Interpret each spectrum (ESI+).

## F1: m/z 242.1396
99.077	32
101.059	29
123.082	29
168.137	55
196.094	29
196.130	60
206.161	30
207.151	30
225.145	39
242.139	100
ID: Tentative composition C12H20NO4+. This scan alone may not settle the call. Much of the strong signal is not assigned to this ion. Observed at 199 s.

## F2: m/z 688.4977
227.131	81
228.134	50
397.219	51
415.230	100	C21H35O8+
483.371	56	C28H51O6+
484.373	60
654.458	59	C36H64NO9+ loss of CH6O
685.484	46
686.813	62
688.495	58	C37H70NO10+ (precursor)
ID: Tentative composition C37H70NO10+. Class: Glycerolipids. This scan alone may not settle the call. Observed at 491 s.

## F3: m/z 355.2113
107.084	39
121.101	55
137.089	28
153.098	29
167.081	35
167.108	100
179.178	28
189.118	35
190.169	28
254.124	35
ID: Mass differences fit C6H8O6 to 179.178. No confident formula. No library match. Observed at 279 s.

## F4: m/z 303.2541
175.146	11
194.196	11
203.178	30	C15H23+
204.186	13
211.204	32	C14H27O+ loss of C3H8O3
212.218	10
221.189	86	C15H25O+ loss of C2H10O3
222.195	13
239.201	100	C15H27O2+ loss of C2H8O2
285.241	16	C17H33O3+ loss of H2O
ID: Tentative composition C17H35O4+. Observed at 352 s.

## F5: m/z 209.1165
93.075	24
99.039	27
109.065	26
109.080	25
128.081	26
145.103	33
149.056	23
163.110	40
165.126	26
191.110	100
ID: Mass differences fit CO2 to 165.126, CH2O2 to 163.110. No confident formula. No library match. Observed at 193 s.

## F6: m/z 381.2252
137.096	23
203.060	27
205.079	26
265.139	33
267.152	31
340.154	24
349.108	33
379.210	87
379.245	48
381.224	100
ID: No confident formula. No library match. Observed at 255 s.

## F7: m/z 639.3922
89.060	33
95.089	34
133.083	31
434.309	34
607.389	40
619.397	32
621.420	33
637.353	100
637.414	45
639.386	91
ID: Fragments with one fitting formula: 89.060 C4H9O2+. Often a marker: 89.060 (polyethylene glycol unit); isomers are possible. No confident formula. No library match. Observed at 379 s.

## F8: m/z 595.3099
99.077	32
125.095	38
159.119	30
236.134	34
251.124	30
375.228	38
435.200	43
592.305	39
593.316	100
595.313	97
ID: No confident formula. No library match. Observed at 316 s.

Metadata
Instrument: maXis
Run type: blank
Method: reverse phase C18, positive ESI, Maxis Impact II
Data set: Lululemon clothes study
